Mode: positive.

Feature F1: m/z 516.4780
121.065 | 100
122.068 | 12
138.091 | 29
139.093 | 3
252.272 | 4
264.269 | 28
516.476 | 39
Tentatively N-[2-(4-hydroxyphenyl)ethyl]hexacosanamide, CCCCCCCCCCCCCCCCCCCCCCCCCC(=O)NCCc1ccc(O)cc1 or a related isomer (C34H61NO2, [M+H]+). Likely class: Phenols. Retention time: 11.4 min.
Fragment ions: 121.065 C8H9O+; 138.091 C8H12NO+; 264.269 C18H34N+; 516.476 C34H62NO2+ (precursor)
Chance of each structure for C34H61NO2 [M+H]+: N-[2-(4-hydroxyphenyl)ethyl]hexacosanamide, CCCCCCCCCCCCCCCCCCCCCCCCCC(=O)NCCc1ccc(O)cc1, p=0.55; other, p=0.45

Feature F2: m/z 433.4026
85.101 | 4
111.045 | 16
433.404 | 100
Ion formula probably C29H53O2+. Likely class: Phenol ethers. Retention time: 11.1 min.
Fragment ions: 85.101 C6H13+; 111.045 C6H7O2+; 433.404 C29H53O2+ (precursor)

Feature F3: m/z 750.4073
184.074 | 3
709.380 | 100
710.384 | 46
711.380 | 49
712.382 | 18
Ranked ion formulas (unconfirmed): C39H60NO13+, score 0.19. Retention time: 13.2 min.

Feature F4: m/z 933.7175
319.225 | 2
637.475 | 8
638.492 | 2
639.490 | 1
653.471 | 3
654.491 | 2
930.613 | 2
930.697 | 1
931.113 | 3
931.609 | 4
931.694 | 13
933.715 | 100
Ion formula probably C57H98NaO8+. A better scan would help confirm this. Retention time: 12.4 min.

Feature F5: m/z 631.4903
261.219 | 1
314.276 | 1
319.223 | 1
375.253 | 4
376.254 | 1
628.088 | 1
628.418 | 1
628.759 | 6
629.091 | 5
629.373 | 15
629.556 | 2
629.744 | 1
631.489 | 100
Ion formula C37H68NaO6+; adduct and structure open. Retention time: 11.1 min.

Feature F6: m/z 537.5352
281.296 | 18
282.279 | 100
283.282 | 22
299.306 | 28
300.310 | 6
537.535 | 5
Tentatively N-[2-(hexadecanoylamino)ethyl]hexadecanamide, CCCCCCCCCCCCCCCC(=O)NCCNC(=O)CCCCCCCCCCCCCCC or a related isomer (C34H68N2O2, [M+H]+). Likely class: Fatty Acyls. Retention time: 12.0 min.
Fragment ions: 281.296 C18H37N2+; 282.279 C18H36NO+; 299.306 C18H39N2O+; 537.535 C34H69N2O2+ (precursor)
Chance of each structure for C34H68N2O2 [M+H]+: N-[2-(hexadecanoylamino)ethyl]hexadecanamide, CCCCCCCCCCCCCCCC(=O)NCCNC(=O)CCCCCCCCCCCCCCC, p=0.68; other, p=0.32

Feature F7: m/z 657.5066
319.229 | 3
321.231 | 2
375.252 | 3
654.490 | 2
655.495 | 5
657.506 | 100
Ion formula C39H70NaO6+; adduct and structure open. A better scan would help confirm this. Retention time: 11.1 min.

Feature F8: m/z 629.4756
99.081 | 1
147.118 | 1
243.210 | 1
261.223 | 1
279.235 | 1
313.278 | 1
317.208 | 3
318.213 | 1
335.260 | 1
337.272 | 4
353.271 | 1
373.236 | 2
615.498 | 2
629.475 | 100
Ion formula probably C37H66NaO6+. A better scan would help confirm this. Retention time: 10.8 min.
Fragment ions: 99.081 C6H11O+; 243.210 C18H27+; 261.223 C18H29O+; 317.208 C18H30NaO3+; 335.260 C21H35O3+; 373.236 C21H34NaO4+; 629.475 C37H66NaO6+ (precursor)

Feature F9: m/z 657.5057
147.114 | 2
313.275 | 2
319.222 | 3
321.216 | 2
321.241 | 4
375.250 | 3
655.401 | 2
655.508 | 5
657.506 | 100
Ion formula probably C39H70NaO6+. A better scan would help confirm this. Retention time: 11.1 min.

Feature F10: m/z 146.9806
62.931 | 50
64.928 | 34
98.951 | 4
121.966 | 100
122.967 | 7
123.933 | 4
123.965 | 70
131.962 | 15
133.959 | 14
Reads as inorganic or metal-containing ion. Retention time: 13.1 min.

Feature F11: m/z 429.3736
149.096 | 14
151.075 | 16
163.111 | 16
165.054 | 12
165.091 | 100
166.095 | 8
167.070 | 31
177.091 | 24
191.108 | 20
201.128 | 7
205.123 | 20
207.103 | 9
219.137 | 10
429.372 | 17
Ion formula probably C29H49O2+. Retention time: 10.7 min.
Fragment ions: 149.096 C10H13O+; 151.075 C9H11O2+; 163.111 C11H15O+; 165.091 C10H13O2+; 177.091 C11H13O2+; 201.128 C14H17O+; 205.123 C13H17O2+; 219.137 C14H19O2+; 429.372 C29H49O2+ (precursor)
Chance of each structure: Cc1c(C)c2c(c(C)c1O)C=CC(C)(CCCC(C)CCCC(C)CCCC(C)C)O2 as [M+H]+, p=0.30; Tocopherylquinone, CC1=C(C)C(=O)C(CCC(C)(O)CCCC(C)CCCC(C)CCCC(C)C)=C(C)C1=O as [M+H-H2O]+, p=0.07; other, p=0.63

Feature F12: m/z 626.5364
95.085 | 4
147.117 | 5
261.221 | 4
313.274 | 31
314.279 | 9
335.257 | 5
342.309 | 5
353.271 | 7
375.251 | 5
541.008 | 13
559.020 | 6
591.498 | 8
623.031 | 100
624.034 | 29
Ion formula probably C37H72NO6+. Another ion of the same compound would help confirm this. Some main peaks are unassigned, so the spectrum may be mixed. Retention time: 11.1 min.

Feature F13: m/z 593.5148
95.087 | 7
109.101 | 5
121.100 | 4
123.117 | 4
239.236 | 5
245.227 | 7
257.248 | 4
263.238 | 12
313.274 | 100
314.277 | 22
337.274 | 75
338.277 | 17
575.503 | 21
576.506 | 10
Ion formula probably C37H69O5+. Retention time: 10.6 min.
Fragment ions: 109.101 C8H13+; 123.117 C9H15+; 239.236 C16H31O+; 245.227 C18H29+; 263.238 C18H31O+; 313.274 C19H37O3+; 337.274 C21H37O3+; 575.503 C37H67O4+ loss of H2O

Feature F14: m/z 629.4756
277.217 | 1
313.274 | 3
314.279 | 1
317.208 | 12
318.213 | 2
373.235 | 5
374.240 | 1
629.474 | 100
Ion formula probably C37H66NaO6+. Retention time: 10.9 min.
Fragment ions: 277.217 C18H29O2+; 313.274 C19H37O3+; 317.208 C18H30NaO3+; 373.235 C21H34NaO4+; 629.474 C37H66NaO6+ (precursor)

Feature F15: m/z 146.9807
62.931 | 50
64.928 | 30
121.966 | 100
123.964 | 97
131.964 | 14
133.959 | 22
Reads as inorganic or metal-containing ion. Retention time: 13.1 min.

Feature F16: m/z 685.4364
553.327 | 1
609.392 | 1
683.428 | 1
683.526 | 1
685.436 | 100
Ion formula probably C42H63NaO4P+. Another ion of the same compound would help confirm this. Retention time: 11.8 min.

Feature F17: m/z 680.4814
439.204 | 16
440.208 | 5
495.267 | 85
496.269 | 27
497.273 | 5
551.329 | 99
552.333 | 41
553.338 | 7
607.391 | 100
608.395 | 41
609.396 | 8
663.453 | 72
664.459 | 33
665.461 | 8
Likely Tris(2,4-di-tert-butylphenyl)phosphate, CC(C)(C)c1ccc(OP(=O)(Oc2ccc(C(C)(C)C)cc2C(C)(C)C)Oc2ccc(C(C)(C)C)cc2C(C)(C)C)c(C(C)(C)C)c1 (C42H63O4P, [M+NH4]+). Likely class: Organic phosphoric acids and derivatives. Retention time: 11.8 min.
Fragment ions: 439.204 C26H32O4P+; 495.267 C30H40O4P+; 551.329 C34H48O4P+; 607.391 C38H56O4P+ loss of C4H11N; 663.453 C42H64O4P+ loss of NH3
Chance of each structure for C42H63O4P [M+NH4]+: Tris(2,4-di-tert-butylphenyl)phosphate, CC(C)(C)c1ccc(OP(=O)(Oc2ccc(C(C)(C)C)cc2C(C)(C)C)Oc2ccc(C(C)(C)C)cc2C(C)(C)C)c(C(C)(C)C)c1, p=0.80; other, p=0.20

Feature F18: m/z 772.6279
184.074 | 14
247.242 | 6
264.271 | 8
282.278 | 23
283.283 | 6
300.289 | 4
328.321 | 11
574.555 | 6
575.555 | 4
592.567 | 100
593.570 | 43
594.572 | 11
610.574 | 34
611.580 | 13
C44H86NO9+; most likely C44H85NO9 as [M+H]+. No structure assigned. Likely class: Sphingolipids. Retention time: 11.3 min.
Fragment ions: 247.242 C18H31+; 282.278 C18H36NO+; 300.289 C18H38NO2+; 328.321 C20H42NO2+; 574.555 C38H72NO2+; 592.567 C38H74NO3+; 610.574 C38H76NO4+

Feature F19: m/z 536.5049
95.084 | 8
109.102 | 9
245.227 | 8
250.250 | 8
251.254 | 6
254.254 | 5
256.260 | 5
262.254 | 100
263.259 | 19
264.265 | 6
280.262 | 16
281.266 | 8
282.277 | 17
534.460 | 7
Tentatively the lipid Cer 34:2;O2 (C34H65NO3, [M+H]+). Another ion of the same compound would help confirm this. Retention time: 11.0 min.
Fragment ions: 245.227 C18H29+; 262.254 C18H32N+; 280.262 C18H34NO+

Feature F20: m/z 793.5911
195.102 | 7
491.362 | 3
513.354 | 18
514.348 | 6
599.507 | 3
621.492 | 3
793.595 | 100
C48H82NaO7+; most likely C48H82O7 as [M+Na]+. No structure assigned. Retention time: 12.5 min.
Fragment ions: 195.102 C11H15O3+; 513.354 C30H50NaO5+; 793.595 C48H82NaO7+ (precursor)

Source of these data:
Source given for the study: food metagenome
Mass spectrometer: maXis
Run details: extract: ethanol-water; material: food; method: C18 reverse phase, positive ESI, maXis Impact HD
Title: GFOP - Food - Plate1-26;28
